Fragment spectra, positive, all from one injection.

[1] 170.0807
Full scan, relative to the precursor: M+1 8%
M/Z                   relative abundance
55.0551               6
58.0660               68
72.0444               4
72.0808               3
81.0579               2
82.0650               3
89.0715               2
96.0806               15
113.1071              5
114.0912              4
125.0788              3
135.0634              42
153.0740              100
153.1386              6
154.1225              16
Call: The ion is C8H12NO3+. A better scan would help confirm this. Some main peaks are unassigned, so the spectrum may be mixed. RT 354 s. Collision energy 40.

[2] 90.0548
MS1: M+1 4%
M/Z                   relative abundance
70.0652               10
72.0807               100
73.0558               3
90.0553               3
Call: Best ion formula, uncertain: C3H8NO2+. Some main peaks are unassigned, so the spectrum may be mixed. RT 357 s. Collision energy 40.

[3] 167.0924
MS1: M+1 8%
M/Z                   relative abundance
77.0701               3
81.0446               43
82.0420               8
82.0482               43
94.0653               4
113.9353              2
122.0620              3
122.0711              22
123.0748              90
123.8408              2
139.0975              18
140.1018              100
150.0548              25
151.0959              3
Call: Best ion formula, uncertain: C7H11N4O+. Some main peaks are unassigned, so the spectrum may be mixed. RT 357 s. Collision energy 40.

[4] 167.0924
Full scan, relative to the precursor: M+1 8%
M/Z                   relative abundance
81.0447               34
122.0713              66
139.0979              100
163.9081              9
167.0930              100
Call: Tentatively 4-amino-5-formamidomethyl-2-methylpyrimidine, Cc1ncc(CNC=O)c(N)n1 (C7H10N4O, [M+H]+). (p = 0.65). RT 359 s. Collision energy 40.
Chance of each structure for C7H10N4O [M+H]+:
- 4-amino-5-formamidomethyl-2-methylpyrimidine, Cc1ncc(CNC=O)c(N)n1 (0.65)
- other (0.35)
Peak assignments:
- 81.0447: C4H5N2+ (C3H6N2O lost)
- 122.0713: C6H8N3+ (CH3NO lost)
- 139.0979: C6H11N4+ (CO lost)
- 167.0930: C7H11N4O+ precursor

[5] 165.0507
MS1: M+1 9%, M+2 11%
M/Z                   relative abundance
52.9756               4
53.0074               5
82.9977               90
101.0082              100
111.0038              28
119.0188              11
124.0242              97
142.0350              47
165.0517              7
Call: Reads as magnesium adduct ion (MgC6H9N2O2+). (p = 0.87). RT 359 s. Collision energy 40.

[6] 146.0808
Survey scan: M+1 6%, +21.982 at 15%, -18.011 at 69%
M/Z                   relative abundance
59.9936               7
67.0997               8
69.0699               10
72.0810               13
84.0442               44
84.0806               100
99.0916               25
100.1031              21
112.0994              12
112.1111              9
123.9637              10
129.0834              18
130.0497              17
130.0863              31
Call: Likely formula C6H11NO3 ([M+H]+, ion C6H12NO3+). (p = 0.84). RT 361 s. Collision energy 40.
Peak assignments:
- 69.0699: C5H9+ (CH3NO3 lost)
- 72.0810: C4H10N+ (C2H2O3 lost)
- 84.0442: C4H6NO+ (C2H6O2 lost)
- 84.0806: C5H10N+ (CH2O3 lost)
- 130.0497: C5H8NO3+ (CH4 lost)

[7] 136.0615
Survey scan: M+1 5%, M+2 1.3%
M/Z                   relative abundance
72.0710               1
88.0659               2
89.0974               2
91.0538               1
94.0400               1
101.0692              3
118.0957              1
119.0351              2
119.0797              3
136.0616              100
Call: The ion is C5H6N5+. RT 362 s. Collision energy 40.

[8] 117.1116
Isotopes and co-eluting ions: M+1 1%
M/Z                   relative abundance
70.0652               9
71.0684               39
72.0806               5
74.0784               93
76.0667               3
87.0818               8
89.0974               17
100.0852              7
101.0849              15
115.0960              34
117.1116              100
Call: Low-mass fragments fit 72.0806 C4H10N+, 70.0652 C4H8N+. Formula: undetermined. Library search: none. RT 363 s. Collision energy 40.

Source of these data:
Organism: Mus musculus
Mass spectrometer: Thermo Q Exactive Orbitrap
Study design: Mouse embryonic stem cell derived eye organoids were analysed by LC-MS/MS without isotopic labeling to document the natural abundance of isotopic carbons in metabolites. Three biologically independent samples were collected with no treatment.
Extract: 80% methanol
Genotype: wild type
Strain: Rx-GFP knock-in EB5 embryonic stem cell line
Treatment: none (no isotopic labeling)
Material: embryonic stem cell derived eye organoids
Study: Natural abundance of isotopic metabolite detection in mouse eye orgnaoids.
